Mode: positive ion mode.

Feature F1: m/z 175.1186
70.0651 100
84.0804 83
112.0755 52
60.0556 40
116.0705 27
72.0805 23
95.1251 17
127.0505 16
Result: [M+H]+ of C6H14N4O2, probably Arginine, NC(N)=NCCCC(N)C(=O)O. Class: Carboxylic acids and derivatives. The spectrum may be mixed. RT 16.0 min. CE 50.
Ranked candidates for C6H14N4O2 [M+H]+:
  Arginine, NC(N)=NCCCC(N)C(=O)O 78%
  other 22%
Peak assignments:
  70.0651 = C4H8N+
  72.0805 = C4H10N+
  84.0804 = C5H10N+
  116.0705 = C5H10NO2+

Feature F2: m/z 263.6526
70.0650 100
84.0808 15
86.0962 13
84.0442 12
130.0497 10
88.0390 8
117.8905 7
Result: No annotation. The spectrum may be mixed. RT 16.0 min. CE 50.

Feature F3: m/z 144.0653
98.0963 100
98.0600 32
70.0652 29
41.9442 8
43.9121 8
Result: Ion formula C6H10NO3+; adduct and structure open. Some main peaks are unassigned, so the spectrum may be mixed. The spectrum may be mixed. RT 16.0 min. CE 50.

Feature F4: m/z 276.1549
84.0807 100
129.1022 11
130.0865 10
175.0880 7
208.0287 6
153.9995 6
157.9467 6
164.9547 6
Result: [M+H]+ of C11H21N3O5; a weak lead is lysylglutamic acid, NCCCCC(N)C(=O)NC(CCC(=O)O)C(=O)O or something close to it. Class: Carboxylic acids and derivatives. RT 16.0 min. CE 50.
Ranked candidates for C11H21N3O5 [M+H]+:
  lysylglutamic acid, NCCCCC(N)C(=O)NC(CCC(=O)O)C(=O)O 51%
  gamma-Glutamyllysine, NCCCCC(NC(=O)CCC(N)C(=O)O)C(=O)O 3%
  other 46%
Peak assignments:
  84.0807 = C5H10N+
  129.1022 = C6H13N2O+
  130.0865 = C6H12NO2+

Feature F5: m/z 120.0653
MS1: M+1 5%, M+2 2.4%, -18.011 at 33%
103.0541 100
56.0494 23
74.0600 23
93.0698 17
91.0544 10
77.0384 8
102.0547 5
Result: Ion formula C4H10NO3+; adduct and structure open. RT 16.0 min. CE 50.

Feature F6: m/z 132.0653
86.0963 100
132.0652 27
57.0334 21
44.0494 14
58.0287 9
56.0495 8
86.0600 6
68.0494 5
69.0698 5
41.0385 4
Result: Ion formula C5H10NO3+; adduct and structure open. Some main peaks are unassigned, so the spectrum may be mixed. The spectrum may be mixed. RT 16.0 min. CE 50.

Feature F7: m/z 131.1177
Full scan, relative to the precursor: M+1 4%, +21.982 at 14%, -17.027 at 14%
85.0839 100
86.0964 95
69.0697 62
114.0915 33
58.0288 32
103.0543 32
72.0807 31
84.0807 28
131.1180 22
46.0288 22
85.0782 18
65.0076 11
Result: C6H15N2O+; most likely C6H14N2O as [M+H]+. No structure assigned. Class: Carboxylic acids and derivatives. RT 16.0 min. CE 50.
Ranked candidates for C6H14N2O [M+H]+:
  N-(5-aminopentyl)formamide, NCCCCCNC=O 45%
  other 55%
Peak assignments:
  46.0288 = CH4NO+
  58.0288 = C2H4NO+
  69.0697 = C5H9+
  72.0807 = C4H10N+
  84.0807 = C5H10N+
  86.0964 = C5H12N+
  114.0915 = C6H12NO+
  131.1180 = precursor

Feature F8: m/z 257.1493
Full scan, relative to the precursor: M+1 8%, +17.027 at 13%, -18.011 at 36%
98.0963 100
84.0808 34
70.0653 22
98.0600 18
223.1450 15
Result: C12H21N2O4+; most likely C12H20N2O4 as [M+H]+. No structure assigned. Class: Carboxylic acids and derivatives. RT 16.0 min. CE 50.
Ranked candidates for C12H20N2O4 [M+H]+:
  CCC(C)C(NC(=O)CN1CCCC1=O)C(=O)O 10%
  CC(C)CC(NC(=O)C1CCCN1C=O)C(=O)O (in silico) 6%
  CCC(C)C(NC(=O)C1CCCN1C=O)C(=O)O (in silico) 5%
  CC(C)CC(NC(=O)CN1CCCC1=O)C(=O)O 3%
  other 76%
Peak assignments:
  70.0653 = C4H8N+
  84.0808 = C5H10N+
  98.0600 = C5H8NO+
  98.0963 = C6H12N+

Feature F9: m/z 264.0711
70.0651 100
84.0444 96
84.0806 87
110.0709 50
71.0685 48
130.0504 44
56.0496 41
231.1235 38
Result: C9H14NO8+; most likely C9H13NO8 as [M+H]+. No structure assigned. Class: Carboxylic acids and derivatives. The spectrum may be mixed. RT 16.0 min. CE 50.
Peak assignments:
  56.0496 = C3H6N+
  70.0651 = C4H8N+
  84.0444 = C4H6NO+
  84.0806 = C5H10N+
  130.0504 = C5H8NO3+

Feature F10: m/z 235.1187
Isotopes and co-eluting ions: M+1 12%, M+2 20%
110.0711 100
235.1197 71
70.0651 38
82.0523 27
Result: [M+H]+ of C11H14N4O2, probably Cyclo(his-pro), O=C1C(Cc2cnc[nH]2)N=C(O)C2CCCN12. Class: Carboxylic acids and derivatives. RT 16.0 min. CE 50.
Ranked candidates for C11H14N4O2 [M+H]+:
  Cyclo(his-pro), O=C1C(Cc2cnc[nH]2)N=C(O)C2CCCN12 85%
  other 15%
Peak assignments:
  70.0651 = C4H8N+ pyrrolinium (proline/pyrrolidine immonium)
  110.0711 = C5H8N3+ histidine immonium
  235.1197 = precursor

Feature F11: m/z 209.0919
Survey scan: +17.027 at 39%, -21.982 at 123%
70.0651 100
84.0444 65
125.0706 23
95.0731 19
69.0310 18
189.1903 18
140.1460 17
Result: Tentative composition C10H13N2O3+. RT 16.1 min. CE 50.
Peak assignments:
  70.0651 = C4H8N+
  84.0444 = C4H6NO+
  125.0706 = C6H9N2O+

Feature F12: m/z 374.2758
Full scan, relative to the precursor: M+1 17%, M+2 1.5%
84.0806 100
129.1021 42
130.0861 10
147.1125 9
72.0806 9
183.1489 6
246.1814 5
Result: [M+H]+ of C17H35N5O4; a weak lead is lysylvalyllysine, CC(C)C(NC(=O)C(N)CCCCN)C(=O)NC(CCCCN)C(=O)O or something close to it. Class: Polypeptides. RT 16.1 min. CE 50.
Ranked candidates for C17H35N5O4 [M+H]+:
  lysylvalyllysine, CC(C)C(NC(=O)C(N)CCCCN)C(=O)NC(CCCCN)C(=O)O 52%
  other 48%
Peak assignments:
  72.0806 = C4H10N+
  84.0806 = C5H10N+
  129.1021 = C6H13N2O+
  130.0861 = C6H12NO2+
  147.1125 = C6H15N2O2+
  183.1489 = C10H19N2O+
  246.1814 = C11H24N3O3+

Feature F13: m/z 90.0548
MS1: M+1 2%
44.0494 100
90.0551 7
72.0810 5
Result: C3H8NO2+; most likely C3H7NO2 as [M+H]+. No structure assigned. A better scan would help confirm this. RT 16.1 min. CE 50.
Ranked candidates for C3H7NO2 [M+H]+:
  Alanine, CC(N)C(=O)O 31%
  Sarcosine, CNCC(=O)O 3%
  beta-Alanine, NCCC(=O)O 3%
  other 63%
Peak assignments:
  44.0494 = C2H6N+
  90.0551 = precursor

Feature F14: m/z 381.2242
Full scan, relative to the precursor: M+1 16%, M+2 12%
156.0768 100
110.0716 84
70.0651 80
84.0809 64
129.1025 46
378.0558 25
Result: [M+H]+ of C17H28N6O4; a weak lead is NCCCCC(NC(=O)C1CCCN1)C(=O)NC(Cc1cnc[nH]1)C(=O)O or something close to it. Class: Polypeptides. RT 16.1 min. CE 50.
Ranked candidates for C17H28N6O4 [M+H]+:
  NCCCCC(NC(=O)C1CCCN1)C(=O)NC(Cc1cnc[nH]1)C(=O)O 67%
  other 33%
Peak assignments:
  70.0651 = C4H8N+
  84.0809 = C5H10N+
  110.0716 = C5H8N3+
  129.1025 = C6H13N2O+
  156.0768 = C6H10N3O2+

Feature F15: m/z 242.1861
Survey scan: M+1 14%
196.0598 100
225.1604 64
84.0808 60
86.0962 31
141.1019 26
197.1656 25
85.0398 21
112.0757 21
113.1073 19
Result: C12H24N3O2+; most likely C12H23N3O2 as [M+H]+. No structure assigned. RT 16.1 min. CE 50.
Ranked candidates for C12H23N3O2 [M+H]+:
  3-(4-aminobutyl)-6-(2-methylpropyl)piperazine-2,5-dione, CC(C)CC1NC(=O)C(CCCCN)NC1=O 34%
  3-(4-aminobutyl)-6-[(2S)-butan-2-yl]piperazine-2,5-dione, CCC(C)C1NC(=O)C(CCCCN)NC1=O (in silico) 12%
  other 54%
Peak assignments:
  84.0808 = C5H10N+
  85.0398 = C3H5N2O+
  86.0962 = C5H12N+
  112.0757 = C6H10NO+
  113.1073 = C6H13N2+
  141.1019 = C7H13N2O+
  197.1656 = C11H21N2O+
  225.1604 = C12H21N2O2+

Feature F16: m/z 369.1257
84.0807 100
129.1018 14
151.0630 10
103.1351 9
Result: C12H25N4O5S2+; most likely C12H24N4O5S2 as [M+H]+. No structure assigned. A better scan would help confirm this. RT 16.1 min. CE 50.
Ranked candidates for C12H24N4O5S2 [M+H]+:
  NCCCCC(N)C(=O)NC(CSSCC(N)C(=O)O)C(=O)O (in silico) 17%
  other 83%
Peak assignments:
  84.0807 = C5H10N+
  129.1018 = C6H13N2O+
  151.0630 = C8H9NO2+•

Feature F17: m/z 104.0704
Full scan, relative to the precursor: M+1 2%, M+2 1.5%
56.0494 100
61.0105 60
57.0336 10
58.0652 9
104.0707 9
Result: C4H10NO2+; most likely C4H9NO2 as [M+H]+. No structure assigned. RT 16.1 min. CE 50.
Ranked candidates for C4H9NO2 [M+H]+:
  (3-aminooxetan-3-yl)methanol, NC1(CO)COC1 11%
  other 89%
Peak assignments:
  56.0494 = C3H6N+
  57.0336 = C3H5O+
  58.0652 = C3H8N+
  104.0707 = precursor

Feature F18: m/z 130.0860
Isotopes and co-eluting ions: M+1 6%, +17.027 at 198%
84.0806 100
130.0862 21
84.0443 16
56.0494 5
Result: Tentatively Pipecolic acid, O=C(O)C1CCCCN1 (C6H11NO2, [M+H]+). Class: Carboxylic acids and derivatives. RT 16.1 min. CE 50.
Ranked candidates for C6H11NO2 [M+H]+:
  Pipecolic acid, O=C(O)C1CCCCN1 70%
  other 30%
Peak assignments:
  56.0494 = C3H6N+
  84.0443 = C4H6NO+
  84.0806 = C5H10N+
  130.0862 = precursor

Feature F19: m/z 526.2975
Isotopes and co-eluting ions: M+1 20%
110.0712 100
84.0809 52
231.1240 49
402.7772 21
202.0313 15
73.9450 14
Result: Tentative composition C23H40N7O7+. RT 16.1 min. CE 50.
Peak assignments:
  84.0809 = C5H10N+
  110.0712 = C5H8N3+
  231.1240 = C12H15N4O+

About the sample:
Sample origin: Escherichia coli
Acquired on: Thermo Orbitrap Exploris 240
Time: 0 h
Material: culture supernatant
Strain: clinical isolate
Dose: 4x MIC
Dataset: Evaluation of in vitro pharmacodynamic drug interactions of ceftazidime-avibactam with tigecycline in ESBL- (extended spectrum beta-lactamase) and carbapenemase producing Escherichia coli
